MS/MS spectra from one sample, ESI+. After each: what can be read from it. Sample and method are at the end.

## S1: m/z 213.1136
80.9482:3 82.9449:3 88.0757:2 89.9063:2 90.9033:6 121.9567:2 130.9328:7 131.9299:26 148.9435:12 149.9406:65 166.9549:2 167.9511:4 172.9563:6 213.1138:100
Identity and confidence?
Likely inorganic or metal-containing ion. RT 178 s.

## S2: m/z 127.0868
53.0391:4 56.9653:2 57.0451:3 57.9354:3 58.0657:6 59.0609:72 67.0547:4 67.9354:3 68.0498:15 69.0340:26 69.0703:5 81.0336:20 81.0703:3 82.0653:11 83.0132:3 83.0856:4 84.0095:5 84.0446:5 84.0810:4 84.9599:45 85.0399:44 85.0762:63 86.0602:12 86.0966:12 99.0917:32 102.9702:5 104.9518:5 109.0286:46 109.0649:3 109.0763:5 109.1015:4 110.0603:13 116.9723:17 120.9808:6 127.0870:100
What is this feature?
C6H11N2O+; most likely C6H10N2O as [M+H]+. No structure assigned. RT 176 s.
Peak assignments: 53.0391 C4H5+ loss of C2H6N2O; 57.0451 C2H5N2+ loss of C4H6O; 58.0657 C3H8N+ loss of C3H3NO; 59.0609 C2H7N2+ loss of C4H4O; 67.0547 C5H7+ loss of CH4N2O; 68.0498 C4H6N+ loss of C2H5NO; 69.0340 C4H5O+ loss of C2H6N2; 69.0703 C5H9+ loss of CH2N2O; 81.0336 C5H5O+ loss of CH6N2; 82.0653 C5H8N+ loss of CH3NO; 84.0446 C4H6NO+ loss of C2H5N; 84.0810 C5H10N+ loss of HNCO; 85.0399 C3H5N2O+ loss of C3H6; 85.0762 C4H9N2+ loss of C2H2O; 86.0602 C4H8NO+ loss of C2H3N; 99.0917 C5H11N2+ loss of CO; 109.0763 C6H9N2+ loss of H2O; 110.0603 C6H8NO+ loss of NH3; 127.0870 C6H11N2O+ precursor
Chance of each structure for C6H10N2O [M+H]+: 24% 2,4-dimethyl-4,5-dihydro-1H-pyrimidin-6-one, CC1=NC(C)CC(=O)N1; 12% 2,5-dimethyl-4,5-dihydro-1H-pyrimidin-6-one, CC1=NCC(C)C(=O)N1; 4% 2-methyl-1,4,5,6-tetrahydro-1,3-diazepin-7-one, CC1=NCCCC(=O)N1; 60% not listed

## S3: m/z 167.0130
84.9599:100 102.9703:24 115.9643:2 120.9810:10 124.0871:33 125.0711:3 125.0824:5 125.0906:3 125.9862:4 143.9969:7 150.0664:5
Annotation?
Likely inorganic or metal-containing ion. RT 180 s.

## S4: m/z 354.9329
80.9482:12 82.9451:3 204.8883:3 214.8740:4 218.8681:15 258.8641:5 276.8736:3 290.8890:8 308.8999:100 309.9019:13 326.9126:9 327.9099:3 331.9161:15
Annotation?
Likely inorganic or metal-containing ion. RT 180 s.

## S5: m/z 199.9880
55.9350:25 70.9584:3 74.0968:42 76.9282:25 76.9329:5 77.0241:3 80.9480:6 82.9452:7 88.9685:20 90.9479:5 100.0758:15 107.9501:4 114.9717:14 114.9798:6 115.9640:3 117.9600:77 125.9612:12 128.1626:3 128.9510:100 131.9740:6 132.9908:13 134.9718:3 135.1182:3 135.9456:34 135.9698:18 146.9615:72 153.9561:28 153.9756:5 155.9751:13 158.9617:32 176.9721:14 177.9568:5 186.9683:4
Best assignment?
Likely inorganic or metal-containing ion. RT 179 s.

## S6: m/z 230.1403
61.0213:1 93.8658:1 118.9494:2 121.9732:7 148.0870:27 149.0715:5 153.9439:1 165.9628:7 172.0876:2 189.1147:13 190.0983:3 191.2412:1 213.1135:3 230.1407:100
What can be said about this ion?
The ion is C12H16N5+. Class: Diazines. This scan alone may not settle the call. RT 180 s.
Peak assignments: 148.0870 C8H10N3+ loss of C4H6N2; 172.0876 C10H10N3+ loss of C2H6N2; 189.1147 C10H13N4+ loss of C2H3N; 213.1135 C12H13N4+ loss of NH3; 230.1407 C12H16N5+ precursor

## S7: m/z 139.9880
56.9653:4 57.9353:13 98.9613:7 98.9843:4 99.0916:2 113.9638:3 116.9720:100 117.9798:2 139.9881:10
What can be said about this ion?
Likely nickel adduct ion: NiC4H6N2+. RT 177 s.

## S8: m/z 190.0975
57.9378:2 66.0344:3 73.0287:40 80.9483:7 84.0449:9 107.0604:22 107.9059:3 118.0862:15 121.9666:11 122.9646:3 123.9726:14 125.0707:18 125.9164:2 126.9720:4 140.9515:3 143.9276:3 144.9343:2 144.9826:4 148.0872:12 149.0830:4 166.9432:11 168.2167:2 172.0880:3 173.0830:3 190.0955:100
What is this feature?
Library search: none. Formula: undetermined. Precursor loses C2H2O to 148.0872. RT 180 s.

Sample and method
Instrument: Q Exactive
Method: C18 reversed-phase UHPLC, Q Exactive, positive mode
Run type: blank
Project: EMP 500 Metabolomics
MassIVE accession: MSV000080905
